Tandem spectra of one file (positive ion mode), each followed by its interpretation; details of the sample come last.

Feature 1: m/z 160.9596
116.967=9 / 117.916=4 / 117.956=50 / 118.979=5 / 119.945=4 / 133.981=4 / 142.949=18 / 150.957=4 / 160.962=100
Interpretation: Likely inorganic or metal-containing ion. A better scan would help confirm this. (p = 0.76). Retention time: 370 s.

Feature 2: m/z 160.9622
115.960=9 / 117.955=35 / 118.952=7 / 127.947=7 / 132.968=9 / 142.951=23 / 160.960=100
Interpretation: Likely inorganic or metal-containing ion. A better scan would help confirm this. (p = 0.76). Retention time: 373 s.

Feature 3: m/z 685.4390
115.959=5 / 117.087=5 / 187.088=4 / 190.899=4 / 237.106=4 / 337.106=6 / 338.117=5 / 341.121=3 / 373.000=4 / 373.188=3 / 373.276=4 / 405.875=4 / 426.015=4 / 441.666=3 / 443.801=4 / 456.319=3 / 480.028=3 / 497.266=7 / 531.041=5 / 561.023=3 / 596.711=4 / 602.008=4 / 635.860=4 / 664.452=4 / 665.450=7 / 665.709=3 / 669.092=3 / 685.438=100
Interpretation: Ion formula C42H63NaO4P+; adduct and structure open. This ion alone may not settle the call. Retention time: 377 s.

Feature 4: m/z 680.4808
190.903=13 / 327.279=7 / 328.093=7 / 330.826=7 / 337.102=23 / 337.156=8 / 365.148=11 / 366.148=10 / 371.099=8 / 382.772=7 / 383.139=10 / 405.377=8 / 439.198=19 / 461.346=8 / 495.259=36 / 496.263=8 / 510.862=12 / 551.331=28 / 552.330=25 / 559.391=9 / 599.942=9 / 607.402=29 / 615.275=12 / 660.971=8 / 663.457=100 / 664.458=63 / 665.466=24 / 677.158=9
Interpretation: [M+NH4]+ of C42H63O4P; best candidate, uncertain: Tris(2,4-di-tert-butylphenyl)phosphate, CC(C)(C)c1ccc(OP(=O)(Oc2ccc(C(C)(C)C)cc2C(C)(C)C)Oc2ccc(C(C)(C)C)cc2C(C)(C)C)c(C(C)(C)C)c1. A better scan would help confirm this. (p = 0.57). Retention time: 378 s.
Candidates for C42H63O4P [M+NH4]+, with the chance of each: Tris(2,4-di-tert-butylphenyl)phosphate, CC(C)(C)c1ccc(OP(=O)(Oc2ccc(C(C)(C)C)cc2C(C)(C)C)Oc2ccc(C(C)(C)C)cc2C(C)(C)C)c(C(C)(C)C)c1 (57%); other (43%)
Peak formulas, by exact mass: 663.457: C42H64O4P+; 559.391: C34H56O4P+; 551.331: C34H48O4P+; 495.259: C30H40O4P+; 439.198: C26H32O4P+; 383.139: C22H24O4P+

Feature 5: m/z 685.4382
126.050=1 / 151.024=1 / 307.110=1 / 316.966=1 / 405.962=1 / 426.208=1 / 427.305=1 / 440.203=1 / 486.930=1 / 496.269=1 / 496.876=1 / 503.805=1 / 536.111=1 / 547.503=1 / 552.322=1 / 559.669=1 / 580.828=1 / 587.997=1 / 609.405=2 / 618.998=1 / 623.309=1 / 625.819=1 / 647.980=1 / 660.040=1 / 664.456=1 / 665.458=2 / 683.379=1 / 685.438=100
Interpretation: Ion formula C42H63NaO4P+; adduct and structure open. This ion alone may not settle the call. Retention time: 379 s.

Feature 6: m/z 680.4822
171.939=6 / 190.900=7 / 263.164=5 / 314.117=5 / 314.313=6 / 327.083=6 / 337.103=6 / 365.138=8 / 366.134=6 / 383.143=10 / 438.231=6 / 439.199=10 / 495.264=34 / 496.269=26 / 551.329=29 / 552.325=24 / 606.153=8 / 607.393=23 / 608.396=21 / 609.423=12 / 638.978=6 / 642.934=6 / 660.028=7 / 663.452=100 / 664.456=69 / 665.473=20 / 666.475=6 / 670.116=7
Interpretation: Ion formula probably C42H67NO4P+. Class: Organic phosphoric acids and derivatives. (p = 0.83). Retention time: 379 s.
Peak formulas, by exact mass: 663.452: C42H64O4P+; 607.393: C38H56O4P+; 552.325: C33H47NO4P+; 551.329: C34H48O4P+; 495.264: C30H40O4P+; 439.199: C26H32O4P+

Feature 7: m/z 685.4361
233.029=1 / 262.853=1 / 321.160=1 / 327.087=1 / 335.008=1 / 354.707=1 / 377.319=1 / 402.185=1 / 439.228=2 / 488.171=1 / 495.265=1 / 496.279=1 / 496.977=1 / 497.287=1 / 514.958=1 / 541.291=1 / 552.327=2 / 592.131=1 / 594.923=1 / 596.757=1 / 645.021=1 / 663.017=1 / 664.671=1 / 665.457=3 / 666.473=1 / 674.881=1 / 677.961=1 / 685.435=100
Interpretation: Ion formula C42H63NaO4P+; adduct and structure open. This ion alone may not settle the call. Retention time: 380 s.

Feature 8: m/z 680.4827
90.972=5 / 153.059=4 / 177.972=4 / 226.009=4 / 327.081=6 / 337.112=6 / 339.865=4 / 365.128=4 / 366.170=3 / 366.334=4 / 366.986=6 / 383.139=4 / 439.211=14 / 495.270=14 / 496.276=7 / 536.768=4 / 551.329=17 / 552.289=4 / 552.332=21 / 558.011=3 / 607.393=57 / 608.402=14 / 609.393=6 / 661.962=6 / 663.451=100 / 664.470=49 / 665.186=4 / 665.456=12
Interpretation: Likely Tris(2,4-di-tert-butylphenyl)phosphate, CC(C)(C)c1ccc(OP(=O)(Oc2ccc(C(C)(C)C)cc2C(C)(C)C)Oc2ccc(C(C)(C)C)cc2C(C)(C)C)c(C(C)(C)C)c1 (C42H63O4P, [M+NH4]+). Class: Organic phosphoric acids and derivatives. A better scan would help confirm this. (p = 0.72). Retention time: 380 s.
Candidates for C42H63O4P [M+NH4]+, with the chance of each: Tris(2,4-di-tert-butylphenyl)phosphate, CC(C)(C)c1ccc(OP(=O)(Oc2ccc(C(C)(C)C)cc2C(C)(C)C)Oc2ccc(C(C)(C)C)cc2C(C)(C)C)c(C(C)(C)C)c1 (72%); other (28%)
Peak formulas, by exact mass: 663.451: C42H64O4P+; 607.393: C38H56O4P+; 551.329: C34H48O4P+; 383.139: C22H24O4P+

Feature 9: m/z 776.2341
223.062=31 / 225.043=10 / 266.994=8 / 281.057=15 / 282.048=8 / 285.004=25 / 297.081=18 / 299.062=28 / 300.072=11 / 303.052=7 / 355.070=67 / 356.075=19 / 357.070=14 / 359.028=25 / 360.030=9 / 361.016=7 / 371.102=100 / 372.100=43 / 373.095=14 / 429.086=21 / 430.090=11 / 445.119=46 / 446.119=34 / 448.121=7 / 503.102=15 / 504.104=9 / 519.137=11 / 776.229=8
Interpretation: Likely siloxane background ion. A better scan would help confirm this. (p = 0.93). Retention time: 384 s.

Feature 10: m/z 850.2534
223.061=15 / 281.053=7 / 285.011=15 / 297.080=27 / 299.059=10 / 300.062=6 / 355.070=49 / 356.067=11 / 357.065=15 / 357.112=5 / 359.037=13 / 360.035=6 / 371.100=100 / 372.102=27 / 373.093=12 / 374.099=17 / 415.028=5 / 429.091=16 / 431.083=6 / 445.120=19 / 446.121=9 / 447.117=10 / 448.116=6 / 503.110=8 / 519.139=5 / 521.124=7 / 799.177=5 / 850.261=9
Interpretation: Likely siloxane background ion. A better scan would help confirm this. (p = 0.93). Retention time: 408 s.

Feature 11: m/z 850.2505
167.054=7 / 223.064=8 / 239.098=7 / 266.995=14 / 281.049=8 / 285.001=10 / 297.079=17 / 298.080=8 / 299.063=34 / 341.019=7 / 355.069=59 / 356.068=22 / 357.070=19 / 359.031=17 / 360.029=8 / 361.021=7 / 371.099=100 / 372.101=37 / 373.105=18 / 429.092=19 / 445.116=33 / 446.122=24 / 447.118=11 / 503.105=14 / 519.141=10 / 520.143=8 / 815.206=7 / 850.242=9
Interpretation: Likely siloxane background ion. (p = 0.95). Retention time: 409 s.

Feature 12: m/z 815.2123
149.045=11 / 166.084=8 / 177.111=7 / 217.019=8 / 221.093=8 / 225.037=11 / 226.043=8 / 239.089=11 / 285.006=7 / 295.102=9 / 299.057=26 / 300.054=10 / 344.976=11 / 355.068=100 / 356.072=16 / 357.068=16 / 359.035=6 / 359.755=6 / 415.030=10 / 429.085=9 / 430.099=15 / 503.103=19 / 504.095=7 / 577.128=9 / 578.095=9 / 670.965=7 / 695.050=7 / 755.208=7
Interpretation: Likely siloxane background ion. A better scan would help confirm this. (p = 0.93). Retention time: 410 s.

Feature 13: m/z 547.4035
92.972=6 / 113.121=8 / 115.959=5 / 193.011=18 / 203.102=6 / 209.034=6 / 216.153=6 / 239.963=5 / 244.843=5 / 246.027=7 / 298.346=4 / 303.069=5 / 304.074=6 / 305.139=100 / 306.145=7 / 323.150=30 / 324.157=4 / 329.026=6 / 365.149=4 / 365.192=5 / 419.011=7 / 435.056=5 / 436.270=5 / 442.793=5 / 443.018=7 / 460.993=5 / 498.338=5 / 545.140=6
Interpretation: Ion formula probably C33H55O6+. Class: Benzene and substituted derivatives. (p = 0.56). Retention time: 429 s.
Candidates for C33H54O6 [M+H]+, with the chance of each: Tris(2-ethylhexyl)trimellitate, CCCCC(CC)COC(=O)c1ccc(C(=O)OCC(CC)CCCC)c(C(=O)OCC(CC)CCCC)c1 (30%); trioctyl benzene-1,2,4-tricarboxylate, CCCCCCCCOC(=O)c1ccc(C(=O)OCCCCCCCC)c(C(=O)OCCCCCCCC)c1 (6%); other (64%)
Peak formulas, by exact mass: 365.192: C20H29O6+; 323.150: C17H23O6+; 305.139: C17H21O5+; 193.011: C9H5O5+

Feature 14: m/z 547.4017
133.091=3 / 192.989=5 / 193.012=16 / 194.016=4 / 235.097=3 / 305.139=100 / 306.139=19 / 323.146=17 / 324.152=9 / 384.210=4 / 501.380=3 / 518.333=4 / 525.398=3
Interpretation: [M+H]+ of C33H54O6; a weak lead is Tris(2-ethylhexyl)trimellitate, CCCCC(CC)COC(=O)c1ccc(C(=O)OCC(CC)CCCC)c(C(=O)OCC(CC)CCCC)c1 or something close to it. Class: Benzene and substituted derivatives. (p = 0.56). Retention time: 429 s.
Candidates for C33H54O6 [M+H]+, with the chance of each: Tris(2-ethylhexyl)trimellitate, CCCCC(CC)COC(=O)c1ccc(C(=O)OCC(CC)CCCC)c(C(=O)OCC(CC)CCCC)c1 (44%); trioctyl benzene-1,2,4-tricarboxylate, CCCCCCCCOC(=O)c1ccc(C(=O)OCCCCCCCC)c(C(=O)OCCCCCCCC)c1 (18%); CCCCCC(C)COC(=O)c1ccc(C(=O)OCCC(C)CCCC)c(C(=O)OCCCCC(C)CC)c1 (6%); trioctan-2-yl benzene-1,2,4-tricarboxylate, CCCCCCC(C)OC(=O)c1ccc(C(=O)OC(C)CCCCCC)c(C(=O)OC(C)CCCCCC)c1 (3%); tris(2-methylheptyl) benzene-1,2,4-tricarboxylate, CCCCCC(C)COC(=O)c1ccc(C(=O)OCC(C)CCCCC)c(C(=O)OCC(C)CCCCC)c1 (3%); other (26%)
Peak formulas, by exact mass: 323.146: C17H23O6+; 305.139: C17H21O5+; 193.012: C9H5O5+

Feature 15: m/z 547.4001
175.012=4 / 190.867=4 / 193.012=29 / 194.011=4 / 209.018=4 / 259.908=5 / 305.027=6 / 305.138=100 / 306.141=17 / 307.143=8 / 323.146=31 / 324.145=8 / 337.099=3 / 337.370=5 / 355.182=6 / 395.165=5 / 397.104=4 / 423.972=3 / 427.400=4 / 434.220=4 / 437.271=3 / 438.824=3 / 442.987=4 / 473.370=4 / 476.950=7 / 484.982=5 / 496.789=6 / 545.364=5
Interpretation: [M+H]+ of C33H54O6; a weak lead is Tris(2-ethylhexyl)trimellitate, CCCCC(CC)COC(=O)c1ccc(C(=O)OCC(CC)CCCC)c(C(=O)OCC(CC)CCCC)c1 or something close to it. A better scan would help confirm this. (p = 0.52). Retention time: 431 s.
Candidates for C33H54O6 [M+H]+, with the chance of each: Tris(2-ethylhexyl)trimellitate, CCCCC(CC)COC(=O)c1ccc(C(=O)OCC(CC)CCCC)c(C(=O)OCC(CC)CCCC)c1 (31%); trioctyl benzene-1,2,4-tricarboxylate, CCCCCCCCOC(=O)c1ccc(C(=O)OCCCCCCCC)c(C(=O)OCCCCCCCC)c1 (22%); CCCCCC(C)COC(=O)c1ccc(C(=O)OCCC(C)CCCC)c(C(=O)OCCCCC(C)CC)c1 (4%); tris(2-methylheptyl) benzene-1,2,4-tricarboxylate, CCCCCC(C)COC(=O)c1ccc(C(=O)OCC(C)CCCCC)c(C(=O)OCC(C)CCCCC)c1 (3%); other (40%)
Peak formulas, by exact mass: 323.146: C17H23O6+; 305.138: C17H21O5+; 193.012: C9H5O5+

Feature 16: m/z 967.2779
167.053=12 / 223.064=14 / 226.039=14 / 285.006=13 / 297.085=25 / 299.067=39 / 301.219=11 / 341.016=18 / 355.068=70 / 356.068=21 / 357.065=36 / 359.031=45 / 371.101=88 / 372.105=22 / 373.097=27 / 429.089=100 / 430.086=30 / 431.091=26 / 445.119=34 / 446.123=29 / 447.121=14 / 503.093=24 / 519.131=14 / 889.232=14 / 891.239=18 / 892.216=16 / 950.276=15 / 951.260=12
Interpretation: Likely siloxane background ion. A better scan would help confirm this. (p = 0.93). Retention time: 436 s.

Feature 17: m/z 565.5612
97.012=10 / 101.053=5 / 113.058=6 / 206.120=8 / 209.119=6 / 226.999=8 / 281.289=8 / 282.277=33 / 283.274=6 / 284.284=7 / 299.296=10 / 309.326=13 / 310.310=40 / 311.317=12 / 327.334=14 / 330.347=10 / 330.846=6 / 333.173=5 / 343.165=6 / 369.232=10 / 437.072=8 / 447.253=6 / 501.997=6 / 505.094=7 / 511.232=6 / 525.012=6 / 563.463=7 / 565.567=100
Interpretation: Ion formula C36H73N2O2+; adduct and structure open. A better scan would help confirm this. Retention time: 437 s.

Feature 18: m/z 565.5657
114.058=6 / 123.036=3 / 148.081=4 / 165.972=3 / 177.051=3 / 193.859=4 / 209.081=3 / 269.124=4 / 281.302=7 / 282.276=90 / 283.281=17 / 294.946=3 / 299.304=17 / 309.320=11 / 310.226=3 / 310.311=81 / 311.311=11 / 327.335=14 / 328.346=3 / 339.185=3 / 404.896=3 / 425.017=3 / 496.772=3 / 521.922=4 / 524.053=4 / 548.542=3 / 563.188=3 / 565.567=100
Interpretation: Likely N-[2-(hexadecanoylamino)ethyl]octadecanamide, CCCCCCCCCCCCCCCCCC(=O)NCCNC(=O)CCCCCCCCCCCCCCC or a close isomer (C36H72N2O2, [M+H]+). A better scan would help confirm this. (p = 0.74). Retention time: 440 s.
Candidates for C36H72N2O2 [M+H]+, with the chance of each: N-[2-(hexadecanoylamino)ethyl]octadecanamide, CCCCCCCCCCCCCCCCCC(=O)NCCNC(=O)CCCCCCCCCCCCCCC (74%); other (26%)
Peak formulas, by exact mass: 565.567: precursor; 327.335: C20H43N2O+; 310.311: C20H40NO+; 299.304: C18H39N2O+; 282.276: C18H36NO+

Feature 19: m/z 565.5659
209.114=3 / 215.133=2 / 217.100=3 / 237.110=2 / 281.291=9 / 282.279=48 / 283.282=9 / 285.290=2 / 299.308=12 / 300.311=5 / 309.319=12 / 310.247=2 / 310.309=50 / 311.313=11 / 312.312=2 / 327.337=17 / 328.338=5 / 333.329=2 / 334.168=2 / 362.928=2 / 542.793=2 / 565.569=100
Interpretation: Likely N-[2-(hexadecanoylamino)ethyl]octadecanamide, CCCCCCCCCCCCCCCCCC(=O)NCCNC(=O)CCCCCCCCCCCCCCC or a close isomer (C36H72N2O2, [M+H]+). (p = 0.72). Retention time: 440 s.
Candidates for C36H72N2O2 [M+H]+, with the chance of each: N-[2-(hexadecanoylamino)ethyl]octadecanamide, CCCCCCCCCCCCCCCCCC(=O)NCCNC(=O)CCCCCCCCCCCCCCC (72%); other (28%)
Peak formulas, by exact mass: 565.569: precursor; 327.337: C20H43N2O+; 310.309: C20H40NO+; 282.279: C18H36NO+; 281.291: C18H37N2+

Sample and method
Mass spectrometer: maXis
Study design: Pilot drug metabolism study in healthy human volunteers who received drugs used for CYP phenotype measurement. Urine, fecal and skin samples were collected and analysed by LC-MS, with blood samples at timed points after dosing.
Run details: run type: blank
Project: DrugMetabolism
Tags: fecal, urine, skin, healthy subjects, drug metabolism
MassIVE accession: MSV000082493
